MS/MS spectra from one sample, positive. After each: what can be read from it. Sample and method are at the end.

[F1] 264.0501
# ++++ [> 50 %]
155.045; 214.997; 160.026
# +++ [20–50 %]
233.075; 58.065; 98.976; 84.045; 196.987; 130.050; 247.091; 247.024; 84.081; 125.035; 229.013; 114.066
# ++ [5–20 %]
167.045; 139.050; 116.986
The ion is C12H10NO6+. This scan alone may not settle the call. Much of the strong signal is not assigned to this ion. Energy setting: 40.

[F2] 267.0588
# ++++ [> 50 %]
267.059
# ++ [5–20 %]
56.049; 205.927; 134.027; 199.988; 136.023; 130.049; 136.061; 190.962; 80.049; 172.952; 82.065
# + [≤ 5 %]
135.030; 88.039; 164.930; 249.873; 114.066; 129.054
By mass alone: 135.030 C5H3N4O+, 114.066 C4H8N3O+, 88.039 C3H6NO2+, 82.065 C5H8N+, 80.049 C5H6N+, 56.049 C3H6N+. Energy setting: 30.

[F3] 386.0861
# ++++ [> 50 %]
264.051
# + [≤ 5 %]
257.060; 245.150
Unknown. Energy setting: 10.

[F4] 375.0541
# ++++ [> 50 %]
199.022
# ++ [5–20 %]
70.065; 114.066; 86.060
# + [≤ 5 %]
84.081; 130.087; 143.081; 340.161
Mass differences fit C6H8O6 to 199.022. By mass alone: 114.066 C4H8N3O+, 86.060 C4H8NO+, 70.065 C4H8N+. Energy setting: 40.

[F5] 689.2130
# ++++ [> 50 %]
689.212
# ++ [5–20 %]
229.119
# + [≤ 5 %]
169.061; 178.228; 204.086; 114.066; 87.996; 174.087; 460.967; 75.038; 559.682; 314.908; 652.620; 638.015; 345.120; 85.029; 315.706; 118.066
Best ion formula, uncertain: C24H42NaO21+. This scan alone may not settle the call. Energy setting: 20.

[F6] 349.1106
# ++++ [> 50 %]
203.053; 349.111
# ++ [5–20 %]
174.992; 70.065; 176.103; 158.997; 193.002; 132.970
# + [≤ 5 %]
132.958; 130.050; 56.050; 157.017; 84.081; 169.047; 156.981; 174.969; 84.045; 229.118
Mass differences fit C6H10O4 to 203.053. By mass alone: 70.065 C4H8N+. Energy setting: 40.

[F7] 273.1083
# ++++ [> 50 %]
141.066 [C6H9N2O2+]
# + [≤ 5 %]
152.071
C11H17N2O6+; most likely C11H16N2O6 as [M+H]+. No structure assigned. (p = 0.89). Energy setting: 30.
Chance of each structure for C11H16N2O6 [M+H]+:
  CCc1cn(C2OC(CO)C(O)C2O)c(=O)[nH]c1=O, p=0.12
  none of these, p=0.88

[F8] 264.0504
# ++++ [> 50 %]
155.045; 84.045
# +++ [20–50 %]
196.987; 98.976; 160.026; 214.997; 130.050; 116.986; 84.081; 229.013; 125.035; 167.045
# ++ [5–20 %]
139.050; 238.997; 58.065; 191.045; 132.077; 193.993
The ion is C12H10NO6+. This scan alone may not settle the call. Much of the strong signal is not assigned to this ion. Energy setting: 40.

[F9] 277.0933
# ++++ [> 50 %]
114.066 [C4H8N3O+]
# + [≤ 5 %]
113.059
Best ion formula, uncertain: C12H13N4O4+. (p = 0.66). Energy setting: 30.

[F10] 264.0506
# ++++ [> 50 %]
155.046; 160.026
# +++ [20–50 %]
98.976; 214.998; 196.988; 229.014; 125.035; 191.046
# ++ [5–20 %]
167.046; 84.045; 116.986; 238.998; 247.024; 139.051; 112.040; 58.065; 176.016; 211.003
The ion is C12H10NO6+. This scan alone may not settle the call. Much of the strong signal is not assigned to this ion. Energy setting: 40.

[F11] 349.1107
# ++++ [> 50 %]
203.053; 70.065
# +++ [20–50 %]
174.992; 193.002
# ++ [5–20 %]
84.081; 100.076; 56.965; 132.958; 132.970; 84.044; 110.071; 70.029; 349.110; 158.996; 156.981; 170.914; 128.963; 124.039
Mass differences fit C6H10O4 to 203.053. By mass alone: 124.039 C6H6NO2+, 110.071 C5H8N3+, 100.076 C5H10NO+, 84.081 C5H10N+, 84.044 C4H6NO+, 70.065 C4H8N+, 70.029 C3H4NO+. Possible markers: 110.071 (histidine immonium), 84.081 (lysine or pipecolate immonium), 84.044 (glutamate or glutamine fragment). Energy setting: 50.

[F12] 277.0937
# ++++ [> 50 %]
114.066 [C4H8N3O+]
# + [≤ 5 %]
277.094 [C12H13N4O4+ (precursor)]; 113.059
Best ion formula, uncertain: C12H13N4O4+. (p = 0.66). Energy setting: 25.

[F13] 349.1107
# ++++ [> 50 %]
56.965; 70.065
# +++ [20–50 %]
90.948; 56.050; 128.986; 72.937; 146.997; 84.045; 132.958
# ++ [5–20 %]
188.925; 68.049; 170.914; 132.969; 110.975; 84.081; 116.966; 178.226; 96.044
By mass alone: 96.044 C5H6NO+, 84.081 C5H10N+, 84.045 C4H6NO+, 70.065 C4H8N+, 68.049 C4H6N+, 56.050 C3H6N+. Possible markers: 84.081 (lysine or pipecolate immonium), 84.045 (glutamate or glutamine fragment), 70.065 (proline immonium). Energy setting: 80.

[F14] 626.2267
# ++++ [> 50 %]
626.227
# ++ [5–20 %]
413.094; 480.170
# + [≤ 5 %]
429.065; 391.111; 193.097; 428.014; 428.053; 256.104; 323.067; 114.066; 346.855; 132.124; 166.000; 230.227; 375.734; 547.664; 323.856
Mass differences fit C6H10O4 to 480.170. By mass alone: 114.066 C4H8N3O+. Energy setting: 20.

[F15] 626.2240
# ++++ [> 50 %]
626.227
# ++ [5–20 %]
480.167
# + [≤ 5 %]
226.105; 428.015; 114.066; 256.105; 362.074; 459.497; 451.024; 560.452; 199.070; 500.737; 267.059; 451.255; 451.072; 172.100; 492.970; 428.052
Mass differences fit C6H10O4 to 480.167. By mass alone: 114.066 C4H8N3O+. Energy setting: 20.

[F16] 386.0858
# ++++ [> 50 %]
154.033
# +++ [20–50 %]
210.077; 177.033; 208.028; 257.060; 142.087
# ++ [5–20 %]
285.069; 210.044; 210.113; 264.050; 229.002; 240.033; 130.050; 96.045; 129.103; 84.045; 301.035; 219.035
By mass alone: 142.087 C7H12NO2+, 130.050 C5H8NO3+, 129.103 C6H13N2O+, 96.045 C5H6NO+, 84.045 C4H6NO+. Energy setting: 40.

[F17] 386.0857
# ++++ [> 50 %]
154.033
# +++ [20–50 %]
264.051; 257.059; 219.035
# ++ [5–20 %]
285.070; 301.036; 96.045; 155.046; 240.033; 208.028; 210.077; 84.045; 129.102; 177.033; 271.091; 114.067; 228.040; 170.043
By mass alone: 155.046 C6H7N2O3+, 129.102 C6H13N2O+, 114.067 C4H8N3O+, 96.045 C5H6NO+, 84.045 C4H6NO+. Energy setting: 40.

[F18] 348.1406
# ++++ [> 50 %]
56.050 [C3H6N+]
# +++ [20–50 %]
199.072 [C8H11N2O4+]; 170.093 [C7H12N3O2+]; 216.098 [C8H14N3O4+]; 180.077 [C8H10N3O2+]; 186.113 [C9H16NO3+]
# ++ [5–20 %]
110.071 [C5H8N3+]; 136.062; 70.065 [C4H8N+]; 84.081 [C5H10N+]; 152.071 [C8H10NO2+]; 115.050 [C4H7N2O2+]; 114.066 [C4H8N3O+]; 97.029 [C5H5O2+]; 158.093 [C6H12N3O2+]; 198.087 [C8H12N3O3+]; 116.071 [C5H10NO2+]; 85.029 [C4H5O2+]
[M+H]+ of C13H21N3O8; a weak lead is 3-(3-amino-3-carboxypropyl)-5,6-dihydrouridine, NC(CCN1C(=O)CCN(C2OC(CO)C(O)C2O)C1=O)C(=O)O or something close to it. (p = 0.51). Energy setting: 40.
Chance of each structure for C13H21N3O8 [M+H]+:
  3-(3-amino-3-carboxypropyl)-5,6-dihydrouridine, NC(CCN1C(=O)CCN(C2OC(CO)C(O)C2O)C1=O)C(=O)O, p=0.35
  none of these, p=0.65

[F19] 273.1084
# ++++ [> 50 %]
141.066 [C6H9N2O2+]
# ++ [5–20 %]
273.108 [C11H17N2O6+ (precursor)]
C11H17N2O6+; most likely C11H16N2O6 as [M+H]+. No structure assigned. (p = 0.89). Energy setting: 20.
Chance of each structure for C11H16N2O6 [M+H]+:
  CCc1cn(C2OC(CO)C(O)C2O)c(=O)[nH]c1=O, p=0.12
  none of these, p=0.88

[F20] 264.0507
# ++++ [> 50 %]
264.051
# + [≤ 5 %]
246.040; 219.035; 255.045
The ion is C12H10NO6+. Energy setting: 10.

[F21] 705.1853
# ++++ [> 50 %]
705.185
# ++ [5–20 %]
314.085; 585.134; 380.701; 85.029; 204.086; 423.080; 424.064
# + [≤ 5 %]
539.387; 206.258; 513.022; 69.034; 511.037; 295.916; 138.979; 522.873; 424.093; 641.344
By mass alone: 85.029 C4H5O2+, 69.034 C4H5O+. Energy setting: 20.

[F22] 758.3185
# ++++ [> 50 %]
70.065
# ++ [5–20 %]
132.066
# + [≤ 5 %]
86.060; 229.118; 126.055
By mass alone: 132.066 C5H10NO3+, 70.065 C4H8N+. Possible markers: 70.065 (proline immonium). Tentative formulas, best first: C42H48NO12+, score 0.49. Energy setting: 60.

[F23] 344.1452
# ++++ [> 50 %]
168.113 [C8H14N3O+]
# + [≤ 5 %]
150.103
Best ion formula, uncertain: C14H22N3O7+. (p = 0.71). Energy setting: 20.

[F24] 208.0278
# ++++ [> 50 %]
126.055 [C6H8NO2+ loss of H2O3S]; 98.060 [C5H8NO+]
# +++ [20–50 %]
55.018 [C3H3O+]; 55.054 [C4H7+]; 70.065 [C4H8N+]
# ++ [5–20 %]
107.049; 70.029 [C3H4NO+]; 134.060; 88.040 [C3H6NO2+]; 56.050 [C3H6N+]; 162.103; 88.022 [C3H6NS+]; 116.033; 133.977; 162.092; 58.065 [C3H8N+]; 72.045 [C3H6NO+]; 81.034 [C5H5O+]
Best ion formula, uncertain: C6H10NO5S+. (p = 0.82). Energy setting: 40.

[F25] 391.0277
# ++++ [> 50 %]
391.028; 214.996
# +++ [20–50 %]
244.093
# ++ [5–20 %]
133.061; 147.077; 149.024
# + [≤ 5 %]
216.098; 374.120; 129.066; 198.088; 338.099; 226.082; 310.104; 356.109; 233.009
Mass differences fit C6H8O6 to 214.996. By mass alone: 147.077 C5H11N2O3+. Energy setting: 20.

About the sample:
Organism listed for the study: Homo sapiens
Title: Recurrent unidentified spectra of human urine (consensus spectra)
